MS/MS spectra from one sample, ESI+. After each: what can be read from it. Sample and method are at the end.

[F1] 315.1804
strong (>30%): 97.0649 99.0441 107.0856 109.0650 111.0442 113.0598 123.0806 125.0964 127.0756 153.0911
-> Ion formula probably C16H27O6+. Confidence 0.65. Observed at 3.3 min.
Assigned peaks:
153.0911 = C9H13O2+
127.0756 = C7H11O2+
125.0964 = C8H13O+
113.0598 = C6H9O2+
111.0442 = C6H7O2+
109.0650 = C7H9O+
107.0856 = C8H11+
99.0441 = C5H7O2+
97.0649 = C6H9O+

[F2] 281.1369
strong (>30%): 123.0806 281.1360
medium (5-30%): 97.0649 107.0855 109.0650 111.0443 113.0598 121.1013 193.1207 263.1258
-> Ion formula probably C13H22NaO5+. This scan alone may not settle the call. Confidence 0.66. Observed at 3.3 min.
Assigned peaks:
281.1360 = C13H22NaO5+ precursor
263.1258 = C13H20NaO4+ (loss of H2O)
193.1207 = C10H18NaO2+ (loss of C3H4O3)
113.0598 = C6H9O2+
111.0443 = C6H7O2+
109.0650 = C7H9O+
107.0855 = C8H11+
97.0649 = C6H9O+

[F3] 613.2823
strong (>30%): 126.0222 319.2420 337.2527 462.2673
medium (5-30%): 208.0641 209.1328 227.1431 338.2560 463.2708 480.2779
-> Ion formula C26H49N2O10S2+; adduct and structure open. Confidence 0.99. Observed at 3.3 min.
Assigned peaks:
227.1431 = C16H19O+
208.0641 = C7H14NO4S+
126.0222 = C2H8NO3S+

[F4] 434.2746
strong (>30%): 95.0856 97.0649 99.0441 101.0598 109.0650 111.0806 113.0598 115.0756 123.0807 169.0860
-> Ion formula probably C21H40NO8+. Confidence 0.89. Observed at 3.3 min.
Assigned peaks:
169.0860 = C9H13O3+
115.0756 = C6H11O2+
113.0598 = C6H9O2+
111.0806 = C7H11O+
109.0650 = C7H9O+
101.0598 = C5H9O2+
99.0441 = C5H7O2+
97.0649 = C6H9O+
95.0856 = C7H11+

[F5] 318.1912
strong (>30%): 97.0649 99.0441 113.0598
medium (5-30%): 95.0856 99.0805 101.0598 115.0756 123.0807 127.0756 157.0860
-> C15H28NO6+; most likely C15H24O6 as [M+NH4]+. No structure assigned. Confidence 0.87. Observed at 3.3 min.
Chance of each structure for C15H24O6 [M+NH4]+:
CC=COC1C(C2COC(C)(C)O2)OC2OC(C)(C)OC21: 0.11
other: 0.89
Assigned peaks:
157.0860 = C8H13O3+
127.0756 = C7H11O2+
115.0756 = C6H11O2+
113.0598 = C6H9O2+
101.0598 = C5H9O2+
99.0805 = C6H11O+
99.0441 = C5H7O2+
97.0649 = C6H9O+
95.0856 = C7H11+

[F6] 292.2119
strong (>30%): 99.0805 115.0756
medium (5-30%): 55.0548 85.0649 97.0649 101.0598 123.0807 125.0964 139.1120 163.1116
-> C14H30NO5+; most likely C14H26O5 as [M+NH4]+. No structure assigned. Confidence 0.79. Observed at 3.3 min.
Assigned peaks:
163.1116 = C11H15O+
139.1120 = C9H15O+
125.0964 = C8H13O+
115.0756 = C6H11O2+
101.0598 = C5H9O2+
99.0805 = C6H11O+
97.0649 = C6H9O+
85.0649 = C5H9O+
55.0548 = C4H7+

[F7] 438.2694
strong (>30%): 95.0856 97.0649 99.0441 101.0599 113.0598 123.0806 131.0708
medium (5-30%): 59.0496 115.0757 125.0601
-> C20H40NO9+; most likely C20H36O9 as [M+NH4]+. No structure assigned. Confidence 0.80. Observed at 3.3 min.
Assigned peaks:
131.0708 = C6H11O3+
125.0601 = C7H9O2+
115.0757 = C6H11O2+
113.0598 = C6H9O2+
101.0599 = C5H9O2+
99.0441 = C5H7O2+
97.0649 = C6H9O+
95.0856 = C7H11+
59.0496 = C3H7O+

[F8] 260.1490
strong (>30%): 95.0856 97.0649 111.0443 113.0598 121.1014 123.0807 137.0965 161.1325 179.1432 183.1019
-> Ion formula probably C12H22NO5+. This scan alone may not settle the call. Confidence 0.78. Observed at 3.3 min.
Assigned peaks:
183.1019 = C10H15O3+ (loss of C2H7NO2)
137.0965 = C9H13O+
113.0598 = C6H9O2+
111.0443 = C6H7O2+
97.0649 = C6H9O+
95.0856 = C7H11+

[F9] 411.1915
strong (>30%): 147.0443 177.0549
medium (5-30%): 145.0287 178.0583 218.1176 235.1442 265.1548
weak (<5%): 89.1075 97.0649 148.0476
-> Likely COc1cc(C=CC(=O)NCCCCNC(=O)C=Cc2ccc(O)cc2)ccc1O (C23H26N2O5, [M+H]+). Confidence 0.71. Observed at 3.3 min.
Chance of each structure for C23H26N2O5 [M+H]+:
COc1cc(C=CC(=O)NCCCCNC(=O)C=Cc2ccc(O)cc2)ccc1O: 0.71
Coumaroyl feruloylputrescine, COc1cc(C=CC(=O)N(CCCCN)C(=O)C=Cc2ccc(O)cc2)ccc1O: 0.04
other: 0.25
Assigned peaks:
265.1548 = C14H21N2O3+
235.1442 = C13H19N2O2+
218.1176 = C13H16NO2+
177.0549 = C10H9O3+ feruloyl acylium
147.0443 = C9H7O2+ coumaroyl acylium
145.0287 = C9H5O2+

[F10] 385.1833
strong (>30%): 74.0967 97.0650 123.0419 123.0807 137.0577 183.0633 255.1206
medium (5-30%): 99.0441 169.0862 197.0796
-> C17H30NaO8+; most likely C17H30O8 as [M+Na]+. No structure assigned. This scan alone may not settle the call. Confidence 0.74. Observed at 3.4 min.
Assigned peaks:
255.1206 = C11H20NaO5+
197.0796 = C8H14NaO4+
183.0633 = C7H12NaO4+
169.0862 = C9H13O3+
137.0577 = C6H10NaO2+
123.0419 = C5H8NaO2+
99.0441 = C5H7O2+
97.0650 = C6H9O+

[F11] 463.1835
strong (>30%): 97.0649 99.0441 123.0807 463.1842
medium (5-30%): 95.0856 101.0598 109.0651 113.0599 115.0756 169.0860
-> Tentatively Diferuloyl putrescine, COc1cc(C=CC(=O)NCCCCNC(=O)C=Cc2ccc(O)c(OC)c2)ccc1O or a related isomer (C24H28N2O6, [M+Na]+). This ion alone may not settle the call. Confidence 0.50. Observed at 3.4 min.
Assigned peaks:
463.1842 = C24H28N2NaO6+ precursor
169.0860 = C9H13O3+
115.0756 = C6H11O2+
113.0599 = C6H9O2+
109.0651 = C7H9O+
101.0598 = C5H9O2+
99.0441 = C5H7O2+
97.0649 = C6H9O+
95.0856 = C7H11+

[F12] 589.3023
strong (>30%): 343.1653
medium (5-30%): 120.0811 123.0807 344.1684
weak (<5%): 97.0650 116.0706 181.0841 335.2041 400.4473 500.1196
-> Tentatively C=CC1=C(C)C(CC2=NC(=Cc3[nH]c(CC4NC(=O)C(C)=C4CC)c(C)c3CCC(=O)O)C(CCC(=O)O)=C2C)NC1=O (C33H40N4O6, [M+H]+). Confidence 0.70. Observed at 3.4 min.
Chance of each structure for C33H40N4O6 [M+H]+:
C=CC1=C(C)C(CC2=NC(=Cc3[nH]c(CC4NC(=O)C(C)=C4CC)c(C)c3CCC(=O)O)C(CCC(=O)O)=C2C)NC1=O: 0.70
other: 0.30
Assigned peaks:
343.1653 = C19H23N2O4+
120.0811 = C8H10N+
116.0706 = C5H10NO2+
97.0650 = C6H9O+

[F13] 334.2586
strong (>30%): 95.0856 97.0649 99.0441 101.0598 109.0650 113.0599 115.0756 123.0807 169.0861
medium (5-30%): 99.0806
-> Ion formula probably C17H36NO5+. This ion alone may not settle the call. Confidence 0.87. Observed at 3.4 min.
Assigned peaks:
169.0861 = C9H13O3+
115.0756 = C6H11O2+
113.0599 = C6H9O2+
109.0650 = C7H9O+
101.0598 = C5H9O2+
99.0806 = C6H11O+
99.0441 = C5H7O2+
97.0649 = C6H9O+
95.0856 = C7H11+

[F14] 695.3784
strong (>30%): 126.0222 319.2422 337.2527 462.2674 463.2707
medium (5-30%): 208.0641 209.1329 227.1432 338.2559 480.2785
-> Ion formula C32H59N2O12S+; adduct and structure open. Confidence 0.93. Observed at 3.4 min.
Assigned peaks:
227.1432 = C16H19O+
208.0641 = C7H14NO4S+
126.0222 = C2H8NO3S+

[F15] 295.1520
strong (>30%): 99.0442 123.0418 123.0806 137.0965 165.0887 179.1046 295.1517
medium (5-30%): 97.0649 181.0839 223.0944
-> Ion formula probably C14H24NaO5+. This scan alone may not settle the call. Confidence 0.72. Observed at 3.4 min.
Assigned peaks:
295.1517 = C14H24NaO5+ precursor
223.0944 = C10H16NaO4+ (loss of C4H8O)
181.0839 = C8H14NaO3+
179.1046 = C9H16NaO2+
165.0887 = C8H14NaO2+
137.0965 = C9H13O+
123.0418 = C5H8NaO2+
99.0442 = C5H7O2+
97.0649 = C6H9O+

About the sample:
Species: Mus musculus
Mass spectrometer: Q Exactive
Study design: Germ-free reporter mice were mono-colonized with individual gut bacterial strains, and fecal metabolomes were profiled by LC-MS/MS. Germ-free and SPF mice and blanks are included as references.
Run details: treatment: mono-colonized with Lachnospiraceae sp; material: feces
Data set: Mono-Colonized GF Reporter Mice
